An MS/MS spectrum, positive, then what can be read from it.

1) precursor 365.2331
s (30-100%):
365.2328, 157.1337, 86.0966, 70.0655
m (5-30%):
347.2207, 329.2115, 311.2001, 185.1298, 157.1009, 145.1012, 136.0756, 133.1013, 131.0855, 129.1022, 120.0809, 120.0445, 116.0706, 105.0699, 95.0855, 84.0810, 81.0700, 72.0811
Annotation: Precursor loses 2 H2O to 329.2115, 3 H2O to 311.2001. Low-mass fragments fit 120.0809 C8H10N+, 86.0966 C5H12N+, 84.0810 C5H10N+, 72.0811 C4H10N+, 70.0655 C4H8N+. Commonly read as 120.0809 (phenylalanine immonium), 86.0966 (leucine or isoleucine immonium), 84.0810 (lysine or pipecolate immonium), though other structures fit. tR 1.9 min.

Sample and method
Species: Rattus norvegicus
MS platform: Q Exactive
Material: feces
Data set: ONR RatStudy
Accession: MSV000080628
